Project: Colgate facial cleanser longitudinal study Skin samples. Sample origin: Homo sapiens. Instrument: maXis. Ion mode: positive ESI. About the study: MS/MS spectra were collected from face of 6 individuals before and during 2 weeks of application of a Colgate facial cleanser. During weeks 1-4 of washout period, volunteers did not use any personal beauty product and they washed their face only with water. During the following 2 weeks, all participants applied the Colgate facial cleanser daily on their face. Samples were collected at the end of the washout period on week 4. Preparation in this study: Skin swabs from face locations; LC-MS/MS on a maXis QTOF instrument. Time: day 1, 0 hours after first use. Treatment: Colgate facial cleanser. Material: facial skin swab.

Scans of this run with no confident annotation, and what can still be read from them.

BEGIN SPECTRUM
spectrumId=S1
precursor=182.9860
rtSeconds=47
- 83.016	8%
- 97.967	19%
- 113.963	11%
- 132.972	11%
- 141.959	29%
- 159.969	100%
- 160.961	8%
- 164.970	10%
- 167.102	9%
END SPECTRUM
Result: Reads as inorganic or metal-containing ion.

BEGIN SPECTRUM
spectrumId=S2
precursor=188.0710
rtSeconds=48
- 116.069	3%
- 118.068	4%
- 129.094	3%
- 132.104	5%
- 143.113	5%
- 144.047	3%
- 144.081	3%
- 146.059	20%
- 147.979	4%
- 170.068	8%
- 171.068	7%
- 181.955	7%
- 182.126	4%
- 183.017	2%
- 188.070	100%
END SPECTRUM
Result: The ion is C11H10NO2+.

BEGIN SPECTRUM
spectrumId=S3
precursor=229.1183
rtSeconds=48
- 89.061	12% (C4H9O2+)
- 116.070	18% (C5H10NO2+)
- 149.058	9%
- 167.067	10%
- 183.078	8%
- 183.113	39% (C9H15N2O2+ loss of CH2O2)
- 184.119	8%
- 205.937	14%
- 211.100	9%
- 215.128	8%
- 229.119	100% (C10H17N2O4+ (precursor))
END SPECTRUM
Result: Likely formula C10H16N2O4 ([M+H]+, ion C10H17N2O4+).

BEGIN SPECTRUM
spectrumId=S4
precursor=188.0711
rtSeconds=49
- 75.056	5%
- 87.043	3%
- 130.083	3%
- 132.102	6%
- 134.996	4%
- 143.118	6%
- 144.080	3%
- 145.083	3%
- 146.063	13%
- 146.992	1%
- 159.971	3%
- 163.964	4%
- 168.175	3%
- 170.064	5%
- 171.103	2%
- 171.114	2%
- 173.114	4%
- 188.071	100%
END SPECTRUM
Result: The ion is C11H10NO2+. A better scan would help confirm this.

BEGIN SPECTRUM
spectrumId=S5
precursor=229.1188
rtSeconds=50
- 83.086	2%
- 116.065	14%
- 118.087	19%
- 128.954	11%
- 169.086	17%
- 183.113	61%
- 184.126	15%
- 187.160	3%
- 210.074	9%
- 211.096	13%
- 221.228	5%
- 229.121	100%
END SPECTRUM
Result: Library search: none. Tentative formulas, best first: C10H17N2O4+ (score 0.48, explains 45%). Losses from the precursor: CH2O2 to 183.113. Fragments with one fitting formula: 118.087 C5H12NO2+.

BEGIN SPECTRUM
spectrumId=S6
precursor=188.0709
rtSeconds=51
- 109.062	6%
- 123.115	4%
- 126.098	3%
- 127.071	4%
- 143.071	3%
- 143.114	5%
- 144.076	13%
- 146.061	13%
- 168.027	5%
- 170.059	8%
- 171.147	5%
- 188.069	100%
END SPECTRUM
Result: The ion is C11H10NO2+.

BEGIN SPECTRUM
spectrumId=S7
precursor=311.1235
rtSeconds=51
- 109.100	14% (C8H13+)
- 110.105	14%
- 136.075	32% (C8H10NO+)
- 165.058	44%
- 166.082	16%
- 182.080	100% (C9H12NO3+)
- 183.212	22%
- 191.101	19% (C7H15N2O4+)
- 195.985	20%
- 221.095	13%
- 249.075	19% (C13H13O5+ loss of CH6N2O)
- 265.120	14%
- 266.148	16%
- 274.117	14%
- 291.191	14%
- 294.105	16%
- 309.133	15%
- 311.124	85% (C14H19N2O6+ (precursor))
END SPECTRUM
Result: [M+H]+ of C14H18N2O6; probably Glutamyltyrosine, NC(CCC(=O)NC(Cc1ccc(O)cc1)C(=O)O)C(=O)O or a near isomer. Class: Carboxylic acids and derivatives.
Structure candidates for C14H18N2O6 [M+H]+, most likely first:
  41% Glutamyltyrosine, NC(CCC(=O)NC(Cc1ccc(O)cc1)C(=O)O)C(=O)O
  13% alpha-Glutamyl-Tyrosine, NC(CCC(=O)O)C(=O)NC(Cc1ccc(O)cc1)C(=O)O
  46% none of these

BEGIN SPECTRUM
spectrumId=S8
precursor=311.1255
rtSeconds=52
- 127.113	14%
- 130.050	13% (C5H8NO3+)
- 143.106	12% (C8H15O2+)
- 151.148	16% (C11H19+)
- 165.051	16% (C4H9N2O5+)
- 173.013	11%
- 180.081	17% (C13H10N+)
- 182.081	100% (C9H12NO3+)
- 183.088	14%
- 202.085	12% (C12H12NO2+)
- 248.098	12%
- 249.097	11%
- 266.149	19%
- 267.142	16%
- 274.087	13%
- 293.042	17%
- 294.089	11%
- 311.122	92% (C14H19N2O6+ (precursor))
END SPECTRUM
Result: [M+H]+ of C14H18N2O6; a weak lead is Glutamyltyrosine, NC(CCC(=O)NC(Cc1ccc(O)cc1)C(=O)O)C(=O)O or something close to it. A better scan would help confirm this.
Structure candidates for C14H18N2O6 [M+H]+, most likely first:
  17% Glutamyltyrosine, NC(CCC(=O)NC(Cc1ccc(O)cc1)C(=O)O)C(=O)O
  5% alpha-Glutamyl-Tyrosine, NC(CCC(=O)O)C(=O)NC(Cc1ccc(O)cc1)C(=O)O
  78% none of these

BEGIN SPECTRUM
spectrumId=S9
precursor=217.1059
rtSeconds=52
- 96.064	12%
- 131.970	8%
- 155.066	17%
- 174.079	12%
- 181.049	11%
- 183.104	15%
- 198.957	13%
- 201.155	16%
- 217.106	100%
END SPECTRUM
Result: Ion formula probably C6H13N6O3+. A better scan would help confirm this.

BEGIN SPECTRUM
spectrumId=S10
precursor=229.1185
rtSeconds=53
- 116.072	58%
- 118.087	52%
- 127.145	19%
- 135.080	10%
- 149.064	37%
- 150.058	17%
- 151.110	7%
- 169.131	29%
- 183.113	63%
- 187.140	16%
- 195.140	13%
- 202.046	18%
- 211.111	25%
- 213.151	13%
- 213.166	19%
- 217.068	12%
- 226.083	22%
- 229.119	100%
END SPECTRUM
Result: Likely formula C10H16N2O4 ([M+H]+, ion C10H17N2O4+).

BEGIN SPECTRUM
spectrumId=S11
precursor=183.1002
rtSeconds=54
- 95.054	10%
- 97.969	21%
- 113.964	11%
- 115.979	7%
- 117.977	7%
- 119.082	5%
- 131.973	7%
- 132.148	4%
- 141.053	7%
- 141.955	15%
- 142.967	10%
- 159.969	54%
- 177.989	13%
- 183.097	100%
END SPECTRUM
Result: Reads as inorganic or metal-containing ion.

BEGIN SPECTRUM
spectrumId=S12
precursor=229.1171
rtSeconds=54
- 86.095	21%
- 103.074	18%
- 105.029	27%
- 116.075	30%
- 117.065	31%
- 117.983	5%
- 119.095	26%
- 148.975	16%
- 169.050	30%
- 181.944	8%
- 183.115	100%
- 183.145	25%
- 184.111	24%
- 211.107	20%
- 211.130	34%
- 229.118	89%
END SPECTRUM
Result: The ion is C10H17N2O4+. A better scan would help confirm this.

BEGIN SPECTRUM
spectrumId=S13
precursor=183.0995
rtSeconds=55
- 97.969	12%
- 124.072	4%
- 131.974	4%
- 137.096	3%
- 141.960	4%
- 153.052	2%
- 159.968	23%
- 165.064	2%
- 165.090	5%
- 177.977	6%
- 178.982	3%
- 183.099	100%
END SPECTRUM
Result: Reads as inorganic or metal-containing ion. A better scan would help confirm this.

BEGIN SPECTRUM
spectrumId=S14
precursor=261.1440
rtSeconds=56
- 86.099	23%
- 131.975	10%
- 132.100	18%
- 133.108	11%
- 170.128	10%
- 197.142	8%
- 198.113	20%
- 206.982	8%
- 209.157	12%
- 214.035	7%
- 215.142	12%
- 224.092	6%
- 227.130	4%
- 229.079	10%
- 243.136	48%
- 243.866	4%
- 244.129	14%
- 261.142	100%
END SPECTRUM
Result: Ion formula probably C11H21N2O5+.

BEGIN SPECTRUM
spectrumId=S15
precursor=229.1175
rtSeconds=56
- 99.039	14%
- 101.057	14%
- 116.070	20% (C5H10NO2+)
- 168.102	11% (C9H14NO2+ loss of CH3NO2)
- 181.956	14%
- 183.112	100% (C9H15N2O2+ loss of CH2O2)
- 184.114	8%
- 185.167	8%
- 195.104	7%
- 211.113	17%
- 211.211	5%
- 229.116	38% (C10H17N2O4+ (precursor))
END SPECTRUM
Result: Likely formula C10H16N2O4 ([M+H]+, ion C10H17N2O4+). Class: Carboxylic acids and derivatives. A better scan would help confirm this.
Structure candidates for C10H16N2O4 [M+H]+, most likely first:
  24% Pyroglutamylvaline, CC(C)C(NC(=O)C1CCC(=O)N1)C(=O)O
  76% none of these

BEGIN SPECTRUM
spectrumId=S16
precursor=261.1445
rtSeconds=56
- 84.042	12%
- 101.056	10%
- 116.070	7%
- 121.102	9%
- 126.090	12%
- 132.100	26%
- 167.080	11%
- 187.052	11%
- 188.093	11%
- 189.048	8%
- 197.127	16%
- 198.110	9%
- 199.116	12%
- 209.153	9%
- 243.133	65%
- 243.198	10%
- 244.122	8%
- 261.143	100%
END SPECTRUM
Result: Likely formula C11H20N2O5 ([M+H]+, ion C11H21N2O5+).

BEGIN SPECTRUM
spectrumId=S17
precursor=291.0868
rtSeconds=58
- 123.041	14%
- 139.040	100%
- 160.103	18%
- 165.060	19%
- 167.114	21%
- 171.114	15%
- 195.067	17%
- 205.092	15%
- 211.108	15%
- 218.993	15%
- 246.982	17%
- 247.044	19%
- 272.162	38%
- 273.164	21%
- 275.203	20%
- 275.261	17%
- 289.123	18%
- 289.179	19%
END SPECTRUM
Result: Likely formula C15H14O6 ([M+H]+, ion C15H15O6+). Much of the strong signal is not assigned to this ion.

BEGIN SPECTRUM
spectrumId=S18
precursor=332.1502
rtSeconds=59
- 105.038	9%
- 106.036	11%
- 149.060	100% (C9H9O2+)
- 167.073	14%
- 188.074	7%
- 197.128	9%
- 203.104	7%
- 247.243	5%
- 250.976	8%
- 272.150	7%
- 275.122	5%
- 312.052	7%
- 312.166	5%
END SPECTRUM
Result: Ion formula probably C18H22NO5+.
Structure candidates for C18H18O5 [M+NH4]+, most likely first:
  24% Diethylene glycol dibenzoate, O=C(OCCOCCOC(=O)c1ccccc1)c1ccccc1
  76% none of these

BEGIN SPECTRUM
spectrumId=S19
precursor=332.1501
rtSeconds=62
- 105.030	7%
- 149.061	100% (C9H9O2+ (piece *CCOC(=O)c1ccccc1))
- 150.064	9%
- 167.039	7%
- 197.090	7%
- 241.161	9%
- 283.100	8%
- 313.192	8%
- 316.113	8%
END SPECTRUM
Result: Likely Diethylene glycol dibenzoate, O=C(OCCOCCOC(=O)c1ccccc1)c1ccccc1 (C18H18O5, [M+NH4]+). Class: Benzene and substituted derivatives. A better scan would help confirm this.
Structure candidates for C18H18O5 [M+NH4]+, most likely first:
  88% Diethylene glycol dibenzoate, O=C(OCCOCCOC(=O)c1ccccc1)c1ccccc1
  12% none of these

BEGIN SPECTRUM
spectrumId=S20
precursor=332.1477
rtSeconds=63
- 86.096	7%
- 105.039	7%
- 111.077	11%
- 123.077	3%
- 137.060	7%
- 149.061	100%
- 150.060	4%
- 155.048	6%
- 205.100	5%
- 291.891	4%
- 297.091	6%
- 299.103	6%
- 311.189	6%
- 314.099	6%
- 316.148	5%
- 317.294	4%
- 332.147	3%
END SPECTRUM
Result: Ion formula probably C18H22NO5+. A better scan would help confirm this.

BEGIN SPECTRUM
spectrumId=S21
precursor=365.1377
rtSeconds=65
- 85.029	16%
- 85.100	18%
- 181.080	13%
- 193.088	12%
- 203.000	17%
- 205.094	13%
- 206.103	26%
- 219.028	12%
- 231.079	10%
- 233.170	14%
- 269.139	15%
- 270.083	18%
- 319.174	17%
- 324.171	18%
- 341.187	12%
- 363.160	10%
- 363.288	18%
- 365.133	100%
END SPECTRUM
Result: Ion formula probably C20H22NaO5+. This ion alone may not settle the call. Much of the strong signal is not assigned to this ion.

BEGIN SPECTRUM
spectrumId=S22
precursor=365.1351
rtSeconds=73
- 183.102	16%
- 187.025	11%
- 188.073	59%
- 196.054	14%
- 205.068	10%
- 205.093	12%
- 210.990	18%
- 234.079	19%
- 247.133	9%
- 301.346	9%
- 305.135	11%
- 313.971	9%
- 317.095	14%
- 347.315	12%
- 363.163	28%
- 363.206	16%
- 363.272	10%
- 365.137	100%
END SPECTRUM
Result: Ion formula probably C20H22NaO5+. This ion alone may not settle the call. Much of the strong signal is not assigned to this ion.

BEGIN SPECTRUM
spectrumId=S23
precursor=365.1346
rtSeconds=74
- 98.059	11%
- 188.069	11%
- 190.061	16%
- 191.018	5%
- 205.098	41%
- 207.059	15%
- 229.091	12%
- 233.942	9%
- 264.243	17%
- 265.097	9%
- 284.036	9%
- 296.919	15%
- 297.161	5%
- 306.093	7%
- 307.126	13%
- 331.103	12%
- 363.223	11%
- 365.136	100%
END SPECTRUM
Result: Ion formula probably C20H22NaO5+. This ion alone may not settle the call.

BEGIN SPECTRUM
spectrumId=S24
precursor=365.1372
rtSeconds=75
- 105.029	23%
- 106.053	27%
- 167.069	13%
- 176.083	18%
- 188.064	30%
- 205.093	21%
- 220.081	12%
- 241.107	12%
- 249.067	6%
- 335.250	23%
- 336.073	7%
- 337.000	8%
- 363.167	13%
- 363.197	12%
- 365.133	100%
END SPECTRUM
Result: Ion formula probably C20H22NaO5+. This ion alone may not settle the call.

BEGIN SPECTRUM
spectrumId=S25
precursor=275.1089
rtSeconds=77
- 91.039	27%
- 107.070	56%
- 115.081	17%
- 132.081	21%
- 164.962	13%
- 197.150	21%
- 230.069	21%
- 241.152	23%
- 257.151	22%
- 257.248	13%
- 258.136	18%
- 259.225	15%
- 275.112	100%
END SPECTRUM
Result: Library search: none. Formula: undetermined. Fragments with one fitting formula: 107.070 C4H11O3+, 91.039 C3H7O3+.
